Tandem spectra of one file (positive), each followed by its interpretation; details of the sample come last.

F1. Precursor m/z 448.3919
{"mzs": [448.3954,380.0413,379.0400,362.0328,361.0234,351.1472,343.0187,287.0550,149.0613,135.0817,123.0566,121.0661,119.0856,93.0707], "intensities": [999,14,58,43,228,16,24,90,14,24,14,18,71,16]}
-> Fragments with one fitting formula: 119.0856 C9H11+, 93.0707 C7H9+. Observed at 225 s.

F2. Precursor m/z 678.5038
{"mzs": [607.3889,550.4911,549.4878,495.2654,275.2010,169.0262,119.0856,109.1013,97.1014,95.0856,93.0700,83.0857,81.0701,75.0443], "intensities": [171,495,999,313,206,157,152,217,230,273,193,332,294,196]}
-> Fragments with one fitting formula: 119.0856 C9H11+, 109.1013 C8H13+, 97.1014 C7H13+, 95.0856 C7H11+, 93.0700 C7H9+, 83.0857 C6H11+, 81.0701 C6H9+, 75.0443 C3H7O2+. Observed at 343 s.

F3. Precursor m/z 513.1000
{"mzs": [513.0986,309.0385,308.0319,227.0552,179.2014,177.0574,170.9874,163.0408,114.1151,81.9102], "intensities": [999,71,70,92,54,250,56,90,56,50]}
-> Ion formula C23H22NaO12+; adduct and structure open. Another ion of the same compound would help confirm this. Observed at 183 s.

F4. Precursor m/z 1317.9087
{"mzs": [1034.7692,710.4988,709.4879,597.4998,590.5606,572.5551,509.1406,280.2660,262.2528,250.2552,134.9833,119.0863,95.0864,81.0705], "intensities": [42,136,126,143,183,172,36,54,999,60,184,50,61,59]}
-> Fragments with one fitting formula: 95.0864 C7H11+, 81.0705 C6H9+. Observed at 391 s.

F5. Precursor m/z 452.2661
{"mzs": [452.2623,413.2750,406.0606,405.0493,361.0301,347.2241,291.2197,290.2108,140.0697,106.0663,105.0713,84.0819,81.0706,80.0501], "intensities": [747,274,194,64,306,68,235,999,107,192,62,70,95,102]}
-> Fragments with one fitting formula: 81.0706 C6H9+, 80.0501 C5H6N+. Observed at 221 s.

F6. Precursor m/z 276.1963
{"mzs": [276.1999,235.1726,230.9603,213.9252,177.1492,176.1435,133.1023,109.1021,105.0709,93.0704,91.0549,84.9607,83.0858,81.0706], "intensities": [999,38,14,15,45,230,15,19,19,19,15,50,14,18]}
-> Formula candidates: C17H26NO2+ (53% of fragment height). The first would be C17H25NO2 as [M+H]+. Assuming C17H26NO2+: main product ions: 176.1435 C12H18N+, 109.1021 C8H13+, 105.0709 C8H9+. Observed at 202 s.

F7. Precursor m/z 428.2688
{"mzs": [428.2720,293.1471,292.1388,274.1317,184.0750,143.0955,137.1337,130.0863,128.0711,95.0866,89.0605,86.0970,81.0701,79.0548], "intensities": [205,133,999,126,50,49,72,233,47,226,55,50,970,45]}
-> Fragments with one fitting formula: 89.0605 C4H9O2+, 86.0970 C5H12N+, 81.0701 C6H9+. Observed at 188 s.

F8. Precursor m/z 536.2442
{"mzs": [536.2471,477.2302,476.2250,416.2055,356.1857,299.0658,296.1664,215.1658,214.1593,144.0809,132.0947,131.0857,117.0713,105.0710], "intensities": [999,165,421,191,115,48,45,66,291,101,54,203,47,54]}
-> Neutral losses: C2H4O2 to 476.2250. Fragments with one fitting formula: 144.0809 C10H10N+, 131.0857 C10H11+. Observed at 283 s.

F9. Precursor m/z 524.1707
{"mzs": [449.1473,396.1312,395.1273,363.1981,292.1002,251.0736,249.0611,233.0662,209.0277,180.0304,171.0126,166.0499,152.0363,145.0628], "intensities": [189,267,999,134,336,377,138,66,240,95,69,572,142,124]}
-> Neutral losses: C5H7NO3 to 395.1273. Observed at 140 s.

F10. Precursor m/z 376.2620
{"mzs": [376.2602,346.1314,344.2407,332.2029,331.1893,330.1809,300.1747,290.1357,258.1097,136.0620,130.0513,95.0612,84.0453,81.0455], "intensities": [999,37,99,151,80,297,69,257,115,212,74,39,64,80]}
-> Fragments with one fitting formula: 95.0612 C5H7N2+, 84.0453 C4H6NO+, 81.0455 C4H5N2+. Observed at 179 s.

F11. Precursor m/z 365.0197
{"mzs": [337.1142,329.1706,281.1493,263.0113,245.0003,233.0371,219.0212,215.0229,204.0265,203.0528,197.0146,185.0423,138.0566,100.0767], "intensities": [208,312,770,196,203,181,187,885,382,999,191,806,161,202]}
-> Fragments with one fitting formula: 100.0767 C5H10NO+. Formula candidates: C12H14ClN2O7S+ (72% of fragment height). Observed at 46 s.

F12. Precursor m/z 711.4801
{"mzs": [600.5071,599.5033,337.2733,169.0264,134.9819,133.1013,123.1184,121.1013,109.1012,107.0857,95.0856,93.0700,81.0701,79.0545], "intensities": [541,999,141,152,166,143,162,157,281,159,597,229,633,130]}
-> Fragments with one fitting formula: 133.1013 C10H13+, 121.1013 C9H13+, 109.1012 C8H13+, 107.0857 C8H11+, 95.0856 C7H11+, 93.0700 C7H9+, 81.0701 C6H9+, 79.0545 C6H7+. Observed at 369 s.

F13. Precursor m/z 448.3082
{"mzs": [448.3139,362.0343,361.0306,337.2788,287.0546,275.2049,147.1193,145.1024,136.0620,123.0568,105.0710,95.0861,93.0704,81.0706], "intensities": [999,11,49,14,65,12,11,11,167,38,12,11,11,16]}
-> Fragments with one fitting formula: 95.0861 C7H11+, 93.0704 C7H9+, 81.0706 C6H9+. Observed at 228 s.

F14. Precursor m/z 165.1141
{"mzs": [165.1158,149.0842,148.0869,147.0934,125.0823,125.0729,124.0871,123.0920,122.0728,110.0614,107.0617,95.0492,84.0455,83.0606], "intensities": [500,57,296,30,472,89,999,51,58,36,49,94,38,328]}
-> Neutral losses: NH3 to 148.0869. Formula candidates: C8H13N4+ (55% of fragment height). Assuming C8H13N4+: assigned ions: 125.0823 C5H9N4+, 124.0871 C6H10N3+, 83.0606 C4H7N2+. Observed at 392 s.

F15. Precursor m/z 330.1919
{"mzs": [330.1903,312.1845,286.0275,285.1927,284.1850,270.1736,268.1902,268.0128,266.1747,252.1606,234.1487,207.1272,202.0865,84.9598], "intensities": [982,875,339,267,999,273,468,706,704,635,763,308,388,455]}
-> Neutral losses: CH2O2 to 284.1850, CH2O2 + H2O to 266.1747. Fragments: 284.1850 C15H26NO4+, 268.1902 C15H26NO3+, 266.1747 C15H24NO3+, 252.1606 C14H22NO3+, 234.1487 C14H20NO2+. Ion formula C16H28NO6+; adduct and structure open. Observed at 180 s.

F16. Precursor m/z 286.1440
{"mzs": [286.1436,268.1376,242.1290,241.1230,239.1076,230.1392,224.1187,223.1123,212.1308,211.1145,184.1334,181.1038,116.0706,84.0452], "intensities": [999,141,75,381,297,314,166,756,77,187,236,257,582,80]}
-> Neutral losses: CH3NO to 241.1230. Main product ions: 223.1123 C16H15O+, 116.0706 C5H10NO2+. C17H20NO3+; most likely C17H19NO3 as [M+H]+. No structure assigned. Confidence 0.74. Observed at 145 s.

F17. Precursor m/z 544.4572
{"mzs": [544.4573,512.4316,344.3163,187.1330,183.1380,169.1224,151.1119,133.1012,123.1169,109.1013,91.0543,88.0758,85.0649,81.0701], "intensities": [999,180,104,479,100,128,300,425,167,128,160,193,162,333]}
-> Neutral losses: CH4O to 512.4316. Assigned ions: 187.1330 C10H19O3+, 133.1012 C10H13+. Tentative composition C31H62NO6+. Confidence 0.88. Observed at 327 s.

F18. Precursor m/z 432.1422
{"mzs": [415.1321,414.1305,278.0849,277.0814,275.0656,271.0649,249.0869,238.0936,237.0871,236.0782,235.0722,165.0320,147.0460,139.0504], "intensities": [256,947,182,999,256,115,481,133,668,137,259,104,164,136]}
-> Neutral losses: H2O to 414.1305. Fragments with one fitting formula: 139.0504 C6H7N2O2+. Observed at 169 s.

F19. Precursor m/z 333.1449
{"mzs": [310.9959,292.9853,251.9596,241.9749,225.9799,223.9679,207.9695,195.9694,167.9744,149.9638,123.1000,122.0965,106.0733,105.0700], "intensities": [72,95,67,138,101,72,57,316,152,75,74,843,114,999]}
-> Fragments with one fitting formula: 122.0965 C8H12N+, 105.0700 C8H9+. Observed at 46 s.

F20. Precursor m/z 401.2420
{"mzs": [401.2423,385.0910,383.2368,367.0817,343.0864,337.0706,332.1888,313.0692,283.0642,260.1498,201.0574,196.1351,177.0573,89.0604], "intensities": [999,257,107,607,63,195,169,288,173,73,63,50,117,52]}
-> Fragments with one fitting formula: 89.0604 C4H9O2+. Observed at 168 s.

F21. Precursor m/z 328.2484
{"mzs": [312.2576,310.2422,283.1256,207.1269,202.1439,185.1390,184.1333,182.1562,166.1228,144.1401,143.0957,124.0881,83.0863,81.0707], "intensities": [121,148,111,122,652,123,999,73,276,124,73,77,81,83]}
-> Fragments: 202.1439 C10H20NO3+, 184.1333 C10H18NO2+. C18H34NO4+; most likely C18H33NO4 as [M+H]+. No structure assigned. Confidence 0.77. Observed at 202 s.

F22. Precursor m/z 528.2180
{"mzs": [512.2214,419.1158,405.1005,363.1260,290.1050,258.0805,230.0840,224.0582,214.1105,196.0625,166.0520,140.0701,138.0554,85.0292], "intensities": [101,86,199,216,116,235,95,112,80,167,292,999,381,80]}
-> Fragments with one fitting formula: 138.0554 C7H8NO2+, 85.0292 C4H5O2+. Observed at 102 s.

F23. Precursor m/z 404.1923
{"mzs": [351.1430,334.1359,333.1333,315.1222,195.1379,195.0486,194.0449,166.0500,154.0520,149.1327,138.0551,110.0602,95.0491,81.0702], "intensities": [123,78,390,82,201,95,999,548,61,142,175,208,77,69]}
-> Ion formula C18H30NO9+; adduct and structure open. A better scan would help confirm this. Confidence 0.92. Observed at 185 s.

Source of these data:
Species: Zea mays
Acquired on: Q-Exactive
Preparation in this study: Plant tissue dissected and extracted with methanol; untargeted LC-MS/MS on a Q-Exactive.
Treatment: untreated control
Material: corn plant tissue
Extract: methanol
Title: Corn-Bacillus Interaction V
Accession: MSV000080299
